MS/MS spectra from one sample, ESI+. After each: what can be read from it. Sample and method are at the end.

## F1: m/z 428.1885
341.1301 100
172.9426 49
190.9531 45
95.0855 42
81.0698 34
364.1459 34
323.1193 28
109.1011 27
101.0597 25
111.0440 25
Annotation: Low-mass fragments fit 111.0440 C6H7O2+, 109.1011 C8H13+, 101.0597 C5H9O2+, 95.0855 C7H11+, 81.0698 C6H9+. Retention time: 352 s.

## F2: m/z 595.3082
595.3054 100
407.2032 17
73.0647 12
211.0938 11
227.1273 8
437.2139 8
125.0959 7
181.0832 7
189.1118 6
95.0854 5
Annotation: Tentative composition C29H48NaO11+. Another ion of the same compound would help confirm this. Retention time: 355 s.
Peaks: 595.3054 precursor; 437.2139 C21H34NaO8+ (C8H14O3 lost); 407.2032 C20H32NaO7+ (C9H16O4 lost); 227.1273 C12H19O4+; 211.0938 C9H16NaO4+; 189.1118 C9H17O4+; 181.0832 C8H14NaO3+; 125.0959 C8H13O+; 95.0854 C7H11+; 73.0647 C4H9O+

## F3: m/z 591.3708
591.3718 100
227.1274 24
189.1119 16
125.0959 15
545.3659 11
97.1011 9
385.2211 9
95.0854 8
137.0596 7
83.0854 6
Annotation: Tentative composition C28H56NaO11+. Another ion of the same compound would help confirm this. Retention time: 352 s.
Peaks: 591.3718 precursor; 545.3659 C27H54NaO9+ (CH2O2 lost); 227.1274 C12H19O4+; 189.1119 C9H17O4+; 137.0596 C8H9O2+; 125.0959 C8H13O+; 97.1011 C7H13+; 95.0854 C7H11+; 83.0854 C6H11+

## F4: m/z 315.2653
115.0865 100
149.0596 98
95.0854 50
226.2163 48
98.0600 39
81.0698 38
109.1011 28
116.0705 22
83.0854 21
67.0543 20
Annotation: Ion C17H35N2O3+, likely [M+H]+ of C17H34N2O3; structure open. Retention time: 339 s.
Peaks: 226.2163 C14H28NO+ (C3H7NO2 lost); 149.0596 C9H9O2+ (C8H26N2O lost); 116.0705 C5H10NO2+ (C12H25NO lost); 115.0865 C5H11N2O+; 109.1011 C8H13+; 98.0600 C5H8NO+; 95.0854 C7H11+; 83.0854 C6H11+; 81.0698 C6H9+; 67.0543 C5H7+

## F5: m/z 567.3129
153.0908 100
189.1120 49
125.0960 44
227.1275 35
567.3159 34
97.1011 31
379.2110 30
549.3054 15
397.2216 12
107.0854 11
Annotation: Tentative composition C28H48NaO10+. Another ion of the same compound would help confirm this. Retention time: 347 s.
Peaks: 567.3159 precursor; 397.2216 C21H33O7+ (C7H15NaO3 lost); 379.2110 C21H31O6+ (C7H17NaO4 lost); 227.1275 C12H19O4+; 189.1120 C9H17O4+; 153.0908 C9H13O2+; 125.0960 C8H13O+; 107.0854 C8H11+; 97.1011 C7H13+

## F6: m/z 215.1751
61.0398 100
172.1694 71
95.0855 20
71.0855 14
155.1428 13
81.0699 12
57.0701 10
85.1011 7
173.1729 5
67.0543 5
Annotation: Likely N-carbamoyldecanamide, CCCCCCCCCC(=O)NC(N)=O (C11H22N2O2, [M+H]+). Retention time: 340 s.
Candidates for C11H22N2O2 [M+H]+, with the chance of each: 75% N-carbamoyldecanamide, CCCCCCCCCC(=O)NC(N)=O; 25% other
Peaks: 172.1694 C10H22NO+ (HNCO lost); 155.1428 C10H19O+ from *C(=O)CCCCCCCCC; 95.0855 C7H11+ (C4H12N2O2 lost); 85.1011 C6H13+ from *CCCCCC; 81.0699 C6H9+ (C5H14N2O2 lost); 71.0855 C5H11+ from *CCCCC; 67.0543 C5H7+ (C6H16N2O2 lost); 57.0701 C4H9+ from *CCCC

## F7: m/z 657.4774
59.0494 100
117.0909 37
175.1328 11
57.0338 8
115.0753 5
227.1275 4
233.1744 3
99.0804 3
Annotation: Likely PPG (11), CC(O)COC(C)COC(C)COC(C)COC(C)COC(C)COC(C)COC(C)COC(C)COC(C)COC(C)CO (C33H68O12, [M+H]+). Retention time: 350 s.
Candidates for C33H68O12 [M+H]+, with the chance of each: 74% PPG (11), CC(O)COC(C)COC(C)COC(C)COC(C)COC(C)COC(C)COC(C)COC(C)COC(C)COC(C)CO; 26% other
Peaks: 227.1275 C12H19O4+; 175.1328 C9H19O3+; 117.0909 C6H13O2+; 115.0753 C6H11O2+; 59.0494 C3H7O+; 57.0338 C3H5O+

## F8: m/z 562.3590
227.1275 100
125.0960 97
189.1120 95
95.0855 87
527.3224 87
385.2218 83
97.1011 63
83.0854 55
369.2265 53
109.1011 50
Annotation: Tentative composition C28H52NO10+. Retention time: 352 s.
Peaks: 527.3224 C28H47O9+ (H2O + NH3 lost); 385.2218 C20H33O7+ (C8H19NO3 lost); 369.2265 C20H33O6+ (C8H19NO4 lost); 227.1275 C12H19O4+; 189.1120 C9H17O4+; 125.0960 C8H13O+; 109.1011 C8H13+; 97.1011 C7H13+; 95.0855 C7H11+; 83.0854 C6H11+

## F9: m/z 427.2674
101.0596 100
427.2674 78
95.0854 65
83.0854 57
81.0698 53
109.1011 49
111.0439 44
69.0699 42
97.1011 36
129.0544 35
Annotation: Ion C23H39O7+, likely [M+H]+ of C23H38O7; structure open. Retention time: 358 s.
Peaks: 427.2674 precursor; 129.0544 C6H9O3+; 111.0439 C6H7O2+; 109.1011 C8H13+; 101.0596 C5H9O2+; 97.1011 C7H13+; 95.0854 C7H11+; 83.0854 C6H11+; 81.0698 C6H9+; 69.0699 C5H9+

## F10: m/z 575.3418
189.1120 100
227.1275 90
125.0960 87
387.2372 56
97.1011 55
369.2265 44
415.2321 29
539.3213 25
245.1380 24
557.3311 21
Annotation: Tentative composition C29H51O11+. Retention time: 341 s.
Peaks: 557.3311 C29H49O10+ (H2O lost); 539.3213 C29H47O9+ (2 H2O lost); 415.2321 C21H35O8+ (C8H16O3 lost); 387.2372 C20H35O7+ (C9H16O4 lost); 369.2265 C20H33O6+; 245.1380 C12H21O5+; 227.1275 C12H19O4+; 189.1120 C9H17O4+; 125.0960 C8H13O+; 97.1011 C7H13+

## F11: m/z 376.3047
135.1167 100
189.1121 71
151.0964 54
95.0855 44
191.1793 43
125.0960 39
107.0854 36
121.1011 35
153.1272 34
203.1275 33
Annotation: Ion C20H42NO5+, likely [M+NH4]+ of C20H38O5; structure open. Retention time: 349 s.
Peaks: 203.1275 C10H19O4+ (C10H23NO lost); 191.1793 C14H23+ (C6H19NO5 lost); 189.1121 C9H17O4+ (C11H25NO lost); 153.1272 C10H17O+; 151.0964 C6H15O4+; 135.1167 C10H15+; 125.0960 C8H13O+; 121.1011 C9H13+; 107.0854 C8H11+; 95.0855 C7H11+

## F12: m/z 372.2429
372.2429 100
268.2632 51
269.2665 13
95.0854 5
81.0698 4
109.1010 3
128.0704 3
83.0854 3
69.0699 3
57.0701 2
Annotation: Low-mass fragments fit 128.0704 C6H10NO2+, 109.1010 C8H13+, 95.0854 C7H11+, 83.0854 C6H11+, 81.0698 C6H9+, 69.0699 C5H9+. Retention time: 357 s.

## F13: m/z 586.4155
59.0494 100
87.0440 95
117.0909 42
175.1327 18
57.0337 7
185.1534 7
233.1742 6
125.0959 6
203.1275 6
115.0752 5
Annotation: Tentative composition C28H60NO11+. Retention time: 353 s.
Peaks: 233.1742 C12H25O4+; 203.1275 C10H19O4+; 185.1534 C11H21O2+; 175.1327 C9H19O3+; 125.0959 C8H13O+; 117.0909 C6H13O2+; 115.0752 C6H11O2+; 87.0440 C4H7O2+; 59.0494 C3H7O+; 57.0337 C3H5O+

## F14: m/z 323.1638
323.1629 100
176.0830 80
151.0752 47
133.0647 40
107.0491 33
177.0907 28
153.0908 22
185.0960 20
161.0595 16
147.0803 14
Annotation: Tentative composition C21H23O3+. Another ion of the same compound would help confirm this. Retention time: 350 s.
Peaks: 323.1629 precursor; 185.0960 C13H13O+ (C8H10O2 lost); 177.0907 C11H13O2+ (C10H10O lost); 176.0830 C11H12O2+•; 161.0595 C10H9O2+ (C11H14O lost); 153.0908 C9H13O2+ (C12H10O lost); 151.0752 C9H11O2+ (C12H12O lost); 147.0803 C10H11O+ (C11H12O2 lost); 133.0647 C9H9O+ (C12H14O2 lost); 107.0491 C7H7O+

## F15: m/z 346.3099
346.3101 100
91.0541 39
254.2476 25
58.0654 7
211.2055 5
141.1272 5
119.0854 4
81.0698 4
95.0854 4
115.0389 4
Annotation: [M]+ of C23H40NO; a weak lead is CC(=O)CCCCCCCCCCCC[N+](C)(C)Cc1ccccc1 or something close to it. Retention time: 354 s.
Candidates for C23H40NO [M]+, with the chance of each: 67% CC(=O)CCCCCCCCCCCC[N+](C)(C)Cc1ccccc1; 33% other
Peaks: 346.3101 precursor; 254.2476 C16H32NO+ (C7H8 lost); 211.2055 C14H27O+ (C9H13N lost); 141.1272 C9H17O+; 119.0854 C9H11+; 95.0854 C7H11+; 91.0541 C7H7+; 81.0698 C6H9+; 58.0654 C3H8N+

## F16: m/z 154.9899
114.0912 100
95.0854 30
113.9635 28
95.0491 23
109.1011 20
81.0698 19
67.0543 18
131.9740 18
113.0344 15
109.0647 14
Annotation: Likely iron adduct ion: FeC4H7N2O+. This scan alone may not settle the call. Retention time: 356 s.

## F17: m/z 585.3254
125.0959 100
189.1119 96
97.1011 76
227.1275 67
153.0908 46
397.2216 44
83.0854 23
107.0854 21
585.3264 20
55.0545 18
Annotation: Tentative composition C30H49O11+. Retention time: 346 s.
Peaks: 585.3264 precursor; 397.2216 C21H33O7+ (C9H16O4 lost); 227.1275 C12H19O4+; 189.1119 C9H17O4+; 153.0908 C9H13O2+; 125.0959 C8H13O+; 107.0854 C8H11+; 97.1011 C7H13+; 83.0854 C6H11+; 55.0545 C4H7+

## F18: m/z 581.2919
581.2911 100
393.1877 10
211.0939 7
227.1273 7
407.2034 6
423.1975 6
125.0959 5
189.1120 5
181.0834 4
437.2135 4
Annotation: Tentative composition C28H51BrN2NaO4+. Another ion of the same compound would help confirm this. Retention time: 343 s.
Peaks: 581.2911 precursor; 437.2135 C21H39BrN2NaO+ (C7H12O3 lost); 423.1975 C20H37BrN2NaO+ (C8H14O3 lost); 407.2034 C20H37BrN2Na+ (C8H14O4 lost); 393.1877 C19H35BrN2Na+ (C9H16O4 lost); 227.1273 C12H19O4+; 211.0939 C9H16NaO4+; 189.1120 C9H17O4+; 181.0834 C8H14NaO3+; 125.0959 C8H13O+

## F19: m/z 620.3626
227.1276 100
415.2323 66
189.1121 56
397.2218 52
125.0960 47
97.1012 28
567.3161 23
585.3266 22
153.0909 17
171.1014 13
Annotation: Tentative composition C30H54NO12+. Retention time: 349 s.
Peaks: 585.3266 C30H49O11+ (H2O + NH3 lost); 567.3161 C30H47O10+ (2 H2O + NH3 lost); 415.2323 C21H35O8+; 397.2218 C21H33O7+; 227.1276 C12H19O4+; 189.1121 C9H17O4+; 171.1014 C9H15O3+; 153.0909 C9H13O2+; 125.0960 C8H13O+; 97.1012 C7H13+

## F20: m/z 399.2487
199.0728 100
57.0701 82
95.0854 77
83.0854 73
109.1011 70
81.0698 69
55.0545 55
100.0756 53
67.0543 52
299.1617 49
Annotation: Tentatively Tri(butoxyethyl)phosphate, CCCCOCCOP(=O)(OCCOCCCC)OCCOCCCC (C18H39O7P, [M+H]+). Retention time: 345 s.
Candidates for C18H39O7P [M+H]+, with the chance of each: 65% Tri(butoxyethyl)phosphate, CCCCOCCOP(=O)(OCCOCCCC)OCCOCCCC; 3% tris[2-(2-methylpropoxy)ethyl] phosphate, CC(C)COCCOP(=O)(OCCOCC(C)C)OCCOCC(C)C; 3% tris(2-butan-2-yloxyethyl) phosphate, CCC(C)OCCOP(=O)(OCCOC(C)CC)OCCOC(C)CC; 29% other
Peaks: 299.1617 C12H28O6P+ (C6H12O lost); 199.0728 C6H16O5P+; 109.1011 C8H13+; 95.0854 C7H11+; 83.0854 C6H11+; 81.0698 C6H9+; 67.0543 C5H7+; 57.0701 C4H9+; 55.0545 C4H7+

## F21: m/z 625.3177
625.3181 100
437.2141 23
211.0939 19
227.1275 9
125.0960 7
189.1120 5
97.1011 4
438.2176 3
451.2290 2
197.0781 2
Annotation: Tentative composition C30H50NaO12+. Retention time: 349 s.
Peaks: 625.3181 precursor; 451.2290 C22H36NaO8+ (C8H14O4 lost); 437.2141 C21H34NaO8+ (C9H16O4 lost); 227.1275 C12H19O4+; 211.0939 C9H16NaO4+; 197.0781 C8H14NaO4+; 189.1120 C9H17O4+; 125.0960 C8H13O+; 97.1011 C7H13+

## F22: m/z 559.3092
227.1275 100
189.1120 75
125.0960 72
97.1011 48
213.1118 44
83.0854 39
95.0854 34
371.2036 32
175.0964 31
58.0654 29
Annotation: Tentative composition C28H52BrN2O4+. This scan alone may not settle the call. Retention time: 343 s.
Peaks: 227.1275 C12H19O4+; 213.1118 C11H17O4+; 189.1120 C9H17O4+; 175.0964 C8H15O4+; 125.0960 C8H13O+; 97.1011 C7H13+; 95.0854 C7H11+; 83.0854 C6H11+; 58.0654 C3H8N+

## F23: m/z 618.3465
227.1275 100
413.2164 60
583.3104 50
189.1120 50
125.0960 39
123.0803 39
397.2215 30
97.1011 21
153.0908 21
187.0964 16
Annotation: Tentative composition C30H52NO12+. Another ion of the same compound would help confirm this. Retention time: 338 s.
Peaks: 583.3104 C30H47O11+ (H2O + NH3 lost); 413.2164 C21H33O8+; 397.2215 C21H33O7+; 227.1275 C12H19O4+; 189.1120 C9H17O4+; 187.0964 C9H15O4+; 153.0908 C9H13O2+; 125.0960 C8H13O+; 123.0803 C8H11O+; 97.1011 C7H13+

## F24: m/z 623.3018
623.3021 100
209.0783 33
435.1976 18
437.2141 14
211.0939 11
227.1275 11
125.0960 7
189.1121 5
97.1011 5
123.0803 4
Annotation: Tentative composition C30H48NaO12+. Retention time: 338 s.
Peaks: 623.3021 precursor; 437.2141 C21H34NaO8+ (C9H14O4 lost); 435.1976 C21H32NaO8+ (C9H16O4 lost); 227.1275 C12H19O4+; 211.0939 C9H16NaO4+; 209.0783 C9H14NaO4+; 189.1121 C9H17O4+; 125.0960 C8H13O+; 123.0803 C8H11O+; 97.1011 C7H13+

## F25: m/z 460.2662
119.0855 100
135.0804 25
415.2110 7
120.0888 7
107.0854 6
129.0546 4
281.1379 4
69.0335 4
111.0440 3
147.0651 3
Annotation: Tentative composition C25H35N5NaO2+. This scan alone may not settle the call. Retention time: 345 s.
Peaks: 415.2110 C23H28N4NaO2+ (C2H7N lost); 135.0804 C9H11O+; 119.0855 C9H11+; 107.0854 C8H11+

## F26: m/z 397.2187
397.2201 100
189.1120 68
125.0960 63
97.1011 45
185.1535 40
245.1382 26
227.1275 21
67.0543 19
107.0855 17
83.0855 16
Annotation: Tentative formulas, best first: C19H34NaO7+ (97% of fragment height). Low-mass fragments fit 125.0960 C8H13O+, 107.0855 C8H11+, 97.1011 C7H13+, 83.0855 C6H11+, 67.0543 C5H7+. Retention time: 347 s.

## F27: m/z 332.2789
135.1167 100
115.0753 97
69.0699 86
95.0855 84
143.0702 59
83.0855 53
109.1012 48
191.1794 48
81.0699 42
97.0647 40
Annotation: Tentative composition C18H38NO4+. Retention time: 346 s.
Peaks: 143.0702 C7H11O3+ (C11H27NO lost); 135.1167 C10H15+ (C8H23NO4 lost); 115.0753 C6H11O2+; 109.1012 C8H13+; 97.0647 C6H9O+; 95.0855 C7H11+; 83.0855 C6H11+; 81.0699 C6H9+; 69.0699 C5H9+

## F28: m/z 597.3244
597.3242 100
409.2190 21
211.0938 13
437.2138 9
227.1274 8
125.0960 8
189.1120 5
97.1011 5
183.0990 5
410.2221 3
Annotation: Tentative composition C29H50NaO11+. Retention time: 340 s.
Peaks: 597.3242 precursor; 437.2138 C21H34NaO8+ (C8H16O3 lost); 409.2190 C20H34NaO7+ (C9H16O4 lost); 227.1274 C12H19O4+; 211.0938 C9H16NaO4+; 189.1120 C9H17O4+; 183.0990 C8H16NaO3+; 125.0960 C8H13O+; 97.1011 C7H13+

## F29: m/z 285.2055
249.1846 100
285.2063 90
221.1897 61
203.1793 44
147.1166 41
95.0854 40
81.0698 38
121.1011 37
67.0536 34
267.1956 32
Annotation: The ion is C16H29O4+. Retention time: 347 s.
Peaks: 285.2063 precursor; 267.1956 C16H27O3+ (H2O lost); 249.1846 C16H25O2+ (2 H2O lost); 221.1897 C15H25O+ (CH2O2 + H2O lost); 203.1793 C15H23+ (CH6O4 lost); 147.1166 C11H15+ (C5H14O4 lost); 121.1011 C9H13+ (C7H16O4 lost); 95.0854 C7H11+ (C9H18O4 lost); 81.0698 C6H9+; 67.0536 C5H7+

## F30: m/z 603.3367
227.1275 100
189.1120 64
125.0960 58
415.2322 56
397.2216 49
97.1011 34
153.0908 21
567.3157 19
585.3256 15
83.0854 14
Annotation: Tentative composition C30H51O12+. Retention time: 349 s.
Peaks: 585.3256 C30H49O11+ (H2O lost); 567.3157 C30H47O10+ (2 H2O lost); 415.2322 C21H35O8+ (C9H16O4 lost); 397.2216 C21H33O7+; 227.1275 C12H19O4+; 189.1120 C9H17O4+; 153.0908 C9H13O2+; 125.0960 C8H13O+; 97.1011 C7H13+; 83.0854 C6H11+

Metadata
Source given for the study: built environment
MS platform: Q Exactive
Study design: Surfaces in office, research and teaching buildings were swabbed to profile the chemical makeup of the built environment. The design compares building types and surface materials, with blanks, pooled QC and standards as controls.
Method: C18 positive ESI Q Exactive Plus
Surface location: stair_handrail
Extract: 50% ethanol
Setting: office building
Material: metal surface swab
Dataset: Environmental metabolome of science and office buildings
Accession: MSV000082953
